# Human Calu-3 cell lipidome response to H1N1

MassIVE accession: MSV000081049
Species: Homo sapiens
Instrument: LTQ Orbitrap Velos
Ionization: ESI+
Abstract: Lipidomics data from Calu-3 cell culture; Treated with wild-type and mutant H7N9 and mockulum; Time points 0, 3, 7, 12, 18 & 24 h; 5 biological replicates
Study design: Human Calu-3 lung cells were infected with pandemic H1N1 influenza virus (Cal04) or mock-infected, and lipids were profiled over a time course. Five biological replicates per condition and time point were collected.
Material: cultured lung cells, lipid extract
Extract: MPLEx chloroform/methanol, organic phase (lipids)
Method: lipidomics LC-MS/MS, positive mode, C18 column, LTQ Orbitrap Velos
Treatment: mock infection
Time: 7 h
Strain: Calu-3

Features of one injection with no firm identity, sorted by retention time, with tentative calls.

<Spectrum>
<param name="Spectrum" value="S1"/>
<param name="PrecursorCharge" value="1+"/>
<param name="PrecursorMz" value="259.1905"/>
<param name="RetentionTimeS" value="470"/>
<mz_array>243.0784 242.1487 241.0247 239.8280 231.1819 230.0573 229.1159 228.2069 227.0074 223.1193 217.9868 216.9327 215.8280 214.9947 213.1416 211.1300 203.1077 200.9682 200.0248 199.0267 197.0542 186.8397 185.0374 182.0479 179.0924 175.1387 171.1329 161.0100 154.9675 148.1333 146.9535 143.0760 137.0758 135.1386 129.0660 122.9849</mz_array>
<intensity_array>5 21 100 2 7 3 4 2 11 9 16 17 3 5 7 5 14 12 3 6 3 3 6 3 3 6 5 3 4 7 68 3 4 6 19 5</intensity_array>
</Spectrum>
Not annotated.

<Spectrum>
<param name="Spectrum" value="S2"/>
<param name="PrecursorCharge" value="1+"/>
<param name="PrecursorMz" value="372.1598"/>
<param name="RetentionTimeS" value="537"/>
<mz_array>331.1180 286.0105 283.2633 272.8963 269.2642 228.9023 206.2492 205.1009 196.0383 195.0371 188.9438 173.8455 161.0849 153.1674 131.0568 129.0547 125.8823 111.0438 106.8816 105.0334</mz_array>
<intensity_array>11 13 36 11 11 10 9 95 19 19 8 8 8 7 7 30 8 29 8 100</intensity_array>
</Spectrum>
Small ions: 129.0547 C6H9O3+, 111.0438 C6H7O2+.

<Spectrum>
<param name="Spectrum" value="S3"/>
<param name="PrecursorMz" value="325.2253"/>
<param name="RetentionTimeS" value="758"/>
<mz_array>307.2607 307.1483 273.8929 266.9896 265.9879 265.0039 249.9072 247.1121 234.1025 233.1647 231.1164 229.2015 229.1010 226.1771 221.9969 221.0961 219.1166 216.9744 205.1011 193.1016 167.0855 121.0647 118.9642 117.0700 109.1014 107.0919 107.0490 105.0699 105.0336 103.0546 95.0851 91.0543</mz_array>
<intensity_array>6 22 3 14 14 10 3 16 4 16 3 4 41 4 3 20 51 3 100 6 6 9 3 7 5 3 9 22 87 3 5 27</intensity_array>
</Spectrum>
Small ions: 121.0647 C8H9O+, 117.0700 C9H9+, 107.0490 C7H7O+, 105.0699 C8H9+, 91.0543 C7H7+.

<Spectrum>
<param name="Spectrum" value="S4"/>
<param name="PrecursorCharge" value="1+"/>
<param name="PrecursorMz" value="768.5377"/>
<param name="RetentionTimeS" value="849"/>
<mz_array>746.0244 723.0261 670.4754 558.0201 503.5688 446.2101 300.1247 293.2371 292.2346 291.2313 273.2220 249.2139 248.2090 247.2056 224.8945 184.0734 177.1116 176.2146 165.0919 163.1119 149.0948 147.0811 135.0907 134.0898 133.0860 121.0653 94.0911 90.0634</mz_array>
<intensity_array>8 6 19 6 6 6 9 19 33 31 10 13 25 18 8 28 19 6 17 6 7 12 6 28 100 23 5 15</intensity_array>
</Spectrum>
Best ion formula, uncertain: C39H76NO13+. What was isolated is the M+2 isotope of that ion. Estimated probability 0.56.

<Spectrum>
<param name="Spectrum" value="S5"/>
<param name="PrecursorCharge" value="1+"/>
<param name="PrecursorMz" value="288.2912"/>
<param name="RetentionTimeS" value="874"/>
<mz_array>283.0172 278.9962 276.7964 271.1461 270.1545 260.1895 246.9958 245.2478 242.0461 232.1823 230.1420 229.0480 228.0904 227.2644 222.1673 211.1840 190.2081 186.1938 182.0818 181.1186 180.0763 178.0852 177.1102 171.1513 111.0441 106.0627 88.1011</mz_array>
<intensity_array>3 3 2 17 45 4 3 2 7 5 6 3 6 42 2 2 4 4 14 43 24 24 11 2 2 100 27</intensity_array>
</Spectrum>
Best ion formula, uncertain: C17H38NO2+. A better scan would help confirm this.

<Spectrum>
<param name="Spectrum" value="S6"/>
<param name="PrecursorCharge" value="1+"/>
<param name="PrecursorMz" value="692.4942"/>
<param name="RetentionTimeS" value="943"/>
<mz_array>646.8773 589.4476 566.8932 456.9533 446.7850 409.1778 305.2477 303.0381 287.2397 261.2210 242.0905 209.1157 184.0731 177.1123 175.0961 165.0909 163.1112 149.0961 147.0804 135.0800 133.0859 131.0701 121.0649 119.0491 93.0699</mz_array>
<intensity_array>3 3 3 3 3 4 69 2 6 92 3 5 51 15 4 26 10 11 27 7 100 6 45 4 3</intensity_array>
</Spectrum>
Formula candidates: C36H70NO11+ 0.54. If right, neutral C36H66O11, [M+NH4]+. If C36H70NO11+: fragment formulas: 305.2477 C20H33O2+, 261.2210 C18H29O+, 177.1123 C8H17O4+, 175.0961 C8H15O4+, 165.0909 C10H13O2+, 163.1112 C11H15O+, 149.0961 C10H13O+, 147.0804 C10H11O+, 135.0800 C9H11O+, 133.0859 C6H13O3+, 131.0701 C6H11O3+, 121.0649 C8H9O+, 119.0491 C8H7O+.

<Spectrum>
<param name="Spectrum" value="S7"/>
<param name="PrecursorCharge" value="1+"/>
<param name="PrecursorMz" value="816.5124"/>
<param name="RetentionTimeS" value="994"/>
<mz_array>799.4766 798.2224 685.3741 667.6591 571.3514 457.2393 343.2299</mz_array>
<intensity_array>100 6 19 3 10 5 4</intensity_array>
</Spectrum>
Best ion formula, uncertain: C42H74NO14+. A better scan would help confirm this.

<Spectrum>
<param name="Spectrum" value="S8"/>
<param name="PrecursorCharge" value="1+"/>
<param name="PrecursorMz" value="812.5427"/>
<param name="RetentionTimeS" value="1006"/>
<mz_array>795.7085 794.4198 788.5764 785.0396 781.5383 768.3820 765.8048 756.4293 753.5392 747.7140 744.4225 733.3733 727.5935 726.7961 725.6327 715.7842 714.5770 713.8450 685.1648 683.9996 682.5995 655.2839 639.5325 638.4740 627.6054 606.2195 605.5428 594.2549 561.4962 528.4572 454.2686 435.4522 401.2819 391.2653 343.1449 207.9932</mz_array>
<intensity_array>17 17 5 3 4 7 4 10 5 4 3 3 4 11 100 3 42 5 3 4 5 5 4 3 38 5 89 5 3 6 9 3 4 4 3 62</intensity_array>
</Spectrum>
Best ion formula, uncertain: C42H80NNaO10P+.

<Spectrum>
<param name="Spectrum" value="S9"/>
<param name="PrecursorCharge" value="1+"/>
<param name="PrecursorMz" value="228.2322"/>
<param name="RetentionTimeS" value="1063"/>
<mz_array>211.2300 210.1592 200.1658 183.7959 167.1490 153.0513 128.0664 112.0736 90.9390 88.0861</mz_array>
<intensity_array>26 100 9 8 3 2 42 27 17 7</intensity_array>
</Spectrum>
Best ion formula, uncertain: C14H30NO+.

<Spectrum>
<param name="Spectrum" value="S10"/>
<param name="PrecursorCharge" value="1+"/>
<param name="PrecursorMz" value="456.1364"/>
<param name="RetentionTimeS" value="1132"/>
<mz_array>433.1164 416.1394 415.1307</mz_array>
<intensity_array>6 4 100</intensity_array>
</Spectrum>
Formula candidates: C16H26NO14+ 0.11.

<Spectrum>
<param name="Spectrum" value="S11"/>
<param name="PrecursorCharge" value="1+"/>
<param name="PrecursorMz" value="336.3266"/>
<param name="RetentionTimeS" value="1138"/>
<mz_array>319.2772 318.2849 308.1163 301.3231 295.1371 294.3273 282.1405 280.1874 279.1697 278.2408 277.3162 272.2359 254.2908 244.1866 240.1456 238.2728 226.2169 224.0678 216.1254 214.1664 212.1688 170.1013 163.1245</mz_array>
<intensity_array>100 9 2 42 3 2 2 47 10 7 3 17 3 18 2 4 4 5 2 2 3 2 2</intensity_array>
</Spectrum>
The ion is C22H42NO+. A better scan would help confirm this. Some main peaks are unassigned, so the spectrum may be mixed.

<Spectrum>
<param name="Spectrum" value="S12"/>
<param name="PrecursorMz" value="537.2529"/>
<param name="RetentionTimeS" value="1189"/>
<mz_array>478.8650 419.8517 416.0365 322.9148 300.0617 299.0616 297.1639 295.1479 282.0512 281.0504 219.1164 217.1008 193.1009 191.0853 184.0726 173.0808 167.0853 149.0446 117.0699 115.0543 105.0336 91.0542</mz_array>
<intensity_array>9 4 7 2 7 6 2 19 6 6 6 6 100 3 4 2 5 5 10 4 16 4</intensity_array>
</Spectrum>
Small ions: 117.0699 C9H9+. Formula candidates: C28H43O6P2+ 0.48; C24H41O13+ 0.21.

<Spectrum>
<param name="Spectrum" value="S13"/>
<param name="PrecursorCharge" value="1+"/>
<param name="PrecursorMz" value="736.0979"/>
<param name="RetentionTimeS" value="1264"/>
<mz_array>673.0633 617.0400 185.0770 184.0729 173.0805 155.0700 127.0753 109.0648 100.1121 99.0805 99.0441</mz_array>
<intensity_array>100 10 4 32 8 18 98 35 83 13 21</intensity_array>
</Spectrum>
Small ions: 127.0753 C7H11O2+, 109.0648 C7H9O+, 100.1121 C6H14N+, 99.0805 C6H11O+, 99.0441 C5H7O2+.

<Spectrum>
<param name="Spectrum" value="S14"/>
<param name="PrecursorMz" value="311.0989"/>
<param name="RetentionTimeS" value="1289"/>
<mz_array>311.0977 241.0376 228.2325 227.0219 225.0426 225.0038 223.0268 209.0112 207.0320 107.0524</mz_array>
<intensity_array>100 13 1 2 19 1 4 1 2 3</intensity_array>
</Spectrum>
Likely siloxane background ion. Estimated probability 0.95.

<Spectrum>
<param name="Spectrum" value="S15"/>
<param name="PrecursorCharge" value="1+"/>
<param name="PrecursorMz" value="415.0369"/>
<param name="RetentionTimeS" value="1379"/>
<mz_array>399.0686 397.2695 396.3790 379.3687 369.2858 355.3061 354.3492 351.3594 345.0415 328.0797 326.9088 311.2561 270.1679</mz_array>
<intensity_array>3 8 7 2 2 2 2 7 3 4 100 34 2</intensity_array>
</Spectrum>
Likely inorganic or metal-containing ion. A better scan would help confirm this. Estimated probability 0.78.

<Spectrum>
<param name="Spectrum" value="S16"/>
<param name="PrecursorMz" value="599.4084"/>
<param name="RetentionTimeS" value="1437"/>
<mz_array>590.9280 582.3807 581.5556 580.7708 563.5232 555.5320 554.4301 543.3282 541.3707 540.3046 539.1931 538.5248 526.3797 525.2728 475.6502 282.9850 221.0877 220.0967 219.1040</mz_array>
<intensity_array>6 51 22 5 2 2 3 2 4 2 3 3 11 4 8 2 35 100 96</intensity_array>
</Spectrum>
Mass differences fit NH3 to 582.3807. Formula candidates: C32H59N2O6S+ 0.08.
